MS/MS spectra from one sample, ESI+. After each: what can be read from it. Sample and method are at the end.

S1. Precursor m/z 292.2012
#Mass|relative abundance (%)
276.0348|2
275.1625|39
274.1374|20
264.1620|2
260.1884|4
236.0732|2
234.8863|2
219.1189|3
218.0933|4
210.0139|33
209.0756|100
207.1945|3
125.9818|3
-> Best ion formula, uncertain: C16H26N3O2+. A better scan would help confirm this. tR 7.2 min.

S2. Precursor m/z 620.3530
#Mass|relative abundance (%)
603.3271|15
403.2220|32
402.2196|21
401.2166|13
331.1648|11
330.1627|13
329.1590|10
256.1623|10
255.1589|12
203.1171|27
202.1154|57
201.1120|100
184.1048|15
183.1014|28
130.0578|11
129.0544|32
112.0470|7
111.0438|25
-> Tentatively (AA-BD)3 cyclic, O=C1CCCCC(=O)OCCCCOC(=O)CCCCC(=O)OCCCCOC(=O)CCCCC(=O)OCCCCO1 or a related isomer (C30H48O12, [M+NH4]+). The selected precursor is its M+2 isotope peak. (p = 0.50). tR 8.9 min.

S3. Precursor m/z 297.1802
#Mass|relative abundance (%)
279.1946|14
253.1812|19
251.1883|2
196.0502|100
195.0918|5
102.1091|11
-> Composition C15H25N2O4+; not identified further. A better scan would help confirm this. Much of the strong signal is not assigned to this ion. tR 6.5 min.

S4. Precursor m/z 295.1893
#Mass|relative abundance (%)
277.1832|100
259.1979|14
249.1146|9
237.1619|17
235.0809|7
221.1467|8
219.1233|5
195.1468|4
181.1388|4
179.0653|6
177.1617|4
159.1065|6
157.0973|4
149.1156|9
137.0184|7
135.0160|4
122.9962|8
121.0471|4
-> Composition C17H27O4+; not identified further. A better scan would help confirm this. Much of the strong signal is not assigned to this ion. tR 6.3 min.

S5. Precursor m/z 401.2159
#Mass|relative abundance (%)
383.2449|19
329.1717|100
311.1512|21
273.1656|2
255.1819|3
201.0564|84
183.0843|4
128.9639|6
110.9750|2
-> Composition C20H33O8+; not identified further. A better scan would help confirm this. tR 6.9 min.

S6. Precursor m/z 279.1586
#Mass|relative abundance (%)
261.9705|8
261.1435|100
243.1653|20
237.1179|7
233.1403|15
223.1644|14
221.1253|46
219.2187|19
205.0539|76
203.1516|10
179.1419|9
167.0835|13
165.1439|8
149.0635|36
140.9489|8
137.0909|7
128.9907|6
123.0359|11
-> Best ion formula, uncertain: C16H23O4+. Much of the strong signal is not assigned to this ion. tR 6.4 min.

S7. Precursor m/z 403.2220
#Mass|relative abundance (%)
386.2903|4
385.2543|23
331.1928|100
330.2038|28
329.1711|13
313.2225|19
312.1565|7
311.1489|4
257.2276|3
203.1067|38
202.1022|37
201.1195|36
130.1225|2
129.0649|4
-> Best ion formula, uncertain: C22H31N2O5+. A better scan would help confirm this. tR 7.5 min.

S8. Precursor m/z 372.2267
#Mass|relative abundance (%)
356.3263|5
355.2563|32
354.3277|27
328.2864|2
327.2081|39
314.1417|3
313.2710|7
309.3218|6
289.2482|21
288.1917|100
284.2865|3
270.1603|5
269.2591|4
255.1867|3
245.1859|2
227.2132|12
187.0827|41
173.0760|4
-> Best ion formula, uncertain: C21H30N3O3+. A better scan would help confirm this. Much of the strong signal is not assigned to this ion. tR 6.4 min.

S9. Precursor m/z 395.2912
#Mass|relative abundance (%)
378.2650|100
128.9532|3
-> Best ion formula, uncertain: C23H35N6+. (p = 0.67). tR 8.3 min.
Possible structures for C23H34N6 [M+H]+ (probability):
  CC(C)c1cnn2c(NCc3ccccc3)cc(NCCCCCCCN)nc12 9%
  NC(N)=Nc1ccc(CCCCCCCCCc2ccc(N=C(N)N)cc2)cc1 3%
  none of these 88%
Peak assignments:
  378.2650 = C23H32N5+

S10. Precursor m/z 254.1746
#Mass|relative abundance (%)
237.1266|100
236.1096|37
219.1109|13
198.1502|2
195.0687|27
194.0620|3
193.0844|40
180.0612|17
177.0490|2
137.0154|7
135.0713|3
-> Composition C14H24NO3+; not identified further. A better scan would help confirm this. Much of the strong signal is not assigned to this ion. tR 6.3 min.

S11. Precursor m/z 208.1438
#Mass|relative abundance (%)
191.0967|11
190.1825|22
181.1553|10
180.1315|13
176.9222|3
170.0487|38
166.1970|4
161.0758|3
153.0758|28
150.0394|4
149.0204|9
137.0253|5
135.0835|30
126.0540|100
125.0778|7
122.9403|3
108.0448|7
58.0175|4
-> Best ion formula, uncertain: C11H18N3O+. A better scan would help confirm this. Much of the strong signal is not assigned to this ion. tR 7.6 min.

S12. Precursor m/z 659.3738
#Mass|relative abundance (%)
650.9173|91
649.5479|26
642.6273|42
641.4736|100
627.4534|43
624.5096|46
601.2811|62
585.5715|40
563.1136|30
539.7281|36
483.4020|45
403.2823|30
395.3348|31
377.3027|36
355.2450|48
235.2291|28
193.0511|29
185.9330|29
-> Composition C32H55N2O12+; not identified further. This ion alone may not settle the call. tR 8.8 min.

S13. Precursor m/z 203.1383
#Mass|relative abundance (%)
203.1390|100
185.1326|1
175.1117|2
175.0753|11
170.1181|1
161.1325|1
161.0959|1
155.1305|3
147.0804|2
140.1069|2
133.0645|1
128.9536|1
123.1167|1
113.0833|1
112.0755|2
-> Best ion formula, uncertain: C9H19N2O3+. A better scan would help confirm this. tR 6.2 min.

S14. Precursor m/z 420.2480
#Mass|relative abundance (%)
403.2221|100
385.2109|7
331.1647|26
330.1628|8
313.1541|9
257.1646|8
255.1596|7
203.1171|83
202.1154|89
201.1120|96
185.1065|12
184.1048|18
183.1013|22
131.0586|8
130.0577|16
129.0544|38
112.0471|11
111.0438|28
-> Neutral losses: NH3 to 403.2221. Low-mass fragments fit 129.0544 C6H9O3+, 111.0438 C6H7O2+. No confident formula. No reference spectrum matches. tR 7.1 min.

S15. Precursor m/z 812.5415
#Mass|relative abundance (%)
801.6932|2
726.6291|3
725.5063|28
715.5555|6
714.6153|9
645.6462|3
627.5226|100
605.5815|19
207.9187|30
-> Likely formula C44H78NO10P ([M+H]+, ion C44H79NO10P+). A better scan would help confirm this. (p = 0.72). tR 6.7 min.
Peak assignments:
  627.5226 = C40H69NO4+•

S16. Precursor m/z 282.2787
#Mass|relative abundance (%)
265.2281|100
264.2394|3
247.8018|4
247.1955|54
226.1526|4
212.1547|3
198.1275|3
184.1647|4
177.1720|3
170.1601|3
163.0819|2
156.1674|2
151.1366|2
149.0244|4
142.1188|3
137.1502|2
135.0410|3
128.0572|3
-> Best ion formula, uncertain: C18H36NO+. Much of the strong signal is not assigned to this ion. tR 6.6 min.

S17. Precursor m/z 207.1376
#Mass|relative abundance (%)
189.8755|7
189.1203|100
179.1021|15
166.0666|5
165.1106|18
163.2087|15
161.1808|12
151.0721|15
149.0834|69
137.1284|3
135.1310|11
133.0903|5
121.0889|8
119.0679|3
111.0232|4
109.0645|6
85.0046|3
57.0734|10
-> Best ion formula, uncertain: C13H19O2+. A better scan would help confirm this. Much of the strong signal is not assigned to this ion. tR 6.3 min.

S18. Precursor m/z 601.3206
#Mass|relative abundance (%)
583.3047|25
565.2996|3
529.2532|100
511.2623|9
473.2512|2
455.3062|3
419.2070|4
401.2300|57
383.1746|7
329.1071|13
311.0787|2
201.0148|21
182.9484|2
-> Composition C30H49O12+; not identified further. A better scan would help confirm this. Much of the strong signal is not assigned to this ion. tR 8.8 min.

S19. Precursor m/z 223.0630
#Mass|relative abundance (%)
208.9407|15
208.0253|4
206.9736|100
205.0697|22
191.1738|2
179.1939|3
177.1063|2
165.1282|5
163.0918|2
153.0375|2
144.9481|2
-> Reads as siloxane background ion. A better scan would help confirm this. (p = 0.93). tR 8.1 min.

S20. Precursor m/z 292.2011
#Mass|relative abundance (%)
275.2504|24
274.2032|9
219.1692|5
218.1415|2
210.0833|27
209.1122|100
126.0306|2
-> Composition C16H26N3O2+; not identified further. A better scan would help confirm this. tR 8.2 min.

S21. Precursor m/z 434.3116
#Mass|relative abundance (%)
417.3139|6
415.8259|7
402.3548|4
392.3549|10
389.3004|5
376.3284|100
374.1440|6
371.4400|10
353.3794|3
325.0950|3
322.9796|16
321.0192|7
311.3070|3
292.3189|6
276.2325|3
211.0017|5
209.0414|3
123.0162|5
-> Best ion formula, uncertain: C23H40N5O3+. A better scan would help confirm this. Much of the strong signal is not assigned to this ion. tR 7.1 min.

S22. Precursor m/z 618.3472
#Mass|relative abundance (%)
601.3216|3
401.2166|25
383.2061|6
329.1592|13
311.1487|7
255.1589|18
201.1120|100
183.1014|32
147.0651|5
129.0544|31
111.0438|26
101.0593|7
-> Tentatively (AA-BD)3 cyclic, O=C1CCCCC(=O)OCCCCOC(=O)CCCCC(=O)OCCCCOC(=O)CCCCC(=O)OCCCCO1 (C30H48O12, [M+NH4]+). (p = 0.67). tR 8.8 min.
Possible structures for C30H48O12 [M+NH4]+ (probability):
  (AA-BD)3 cyclic, O=C1CCCCC(=O)OCCCCOC(=O)CCCCC(=O)OCCCCOC(=O)CCCCC(=O)OCCCCO1 67%
  none of these 33%
Peak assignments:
  101.0593 = C5H9O2+
  111.0438 = C6H7O2+
  129.0544 = C6H9O3+
  147.0651 = C6H11O4+
  183.1014 = C10H15O3+
  201.1120 = C10H17O4+
  255.1589 = C14H23O4+
  311.1487 = C16H23O6+
  329.1592 = C16H25O7+
  383.2061 = C20H31O7+
  401.2166 = C20H33O8+

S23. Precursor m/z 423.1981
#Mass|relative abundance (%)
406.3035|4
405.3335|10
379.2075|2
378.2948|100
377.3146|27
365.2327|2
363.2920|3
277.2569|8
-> Composition C20H32NaO8+; not identified further. This ion alone may not settle the call. tR 6.9 min.

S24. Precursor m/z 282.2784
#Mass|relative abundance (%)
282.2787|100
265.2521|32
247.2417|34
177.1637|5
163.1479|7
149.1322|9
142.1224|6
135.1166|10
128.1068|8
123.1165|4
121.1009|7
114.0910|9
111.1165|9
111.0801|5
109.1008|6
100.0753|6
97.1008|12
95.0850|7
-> Tentatively the lipid FA 18:1 amide (C18H35NO, [M+H]+). (p = 0.61). tR 7.7 min.
Peak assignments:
  95.0850 = C7H11+
  97.1008 = C7H13+
  100.0753 = C5H10NO+
  109.1008 = C8H13+
  111.0801 = C7H11O+
  111.1165 = C8H15+
  114.0910 = C6H12NO+
  121.1009 = C9H13+
  123.1165 = C9H15+
  128.1068 = C7H14NO+
  135.1166 = C10H15+
  142.1224 = C8H16NO+
  149.1322 = C11H17+
  247.2417 = C18H31+
  265.2521 = C18H33O+
  282.2787 = C18H36NO+ precursor

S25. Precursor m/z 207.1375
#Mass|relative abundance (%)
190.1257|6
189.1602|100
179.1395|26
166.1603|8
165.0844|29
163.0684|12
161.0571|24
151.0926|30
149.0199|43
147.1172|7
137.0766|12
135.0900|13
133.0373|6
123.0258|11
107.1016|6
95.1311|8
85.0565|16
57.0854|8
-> Composition C13H19O2+; not identified further. A better scan would help confirm this. Much of the strong signal is not assigned to this ion. tR 8.6 min.

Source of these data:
Species: Homo sapiens
Acquired on: LTQ Orbitrap Velos
Method: lipidomics, positive mode
Treatment: icMERS-CoV infection
Material: Calu-3 2B4 cells
Time: 0 hours
Study: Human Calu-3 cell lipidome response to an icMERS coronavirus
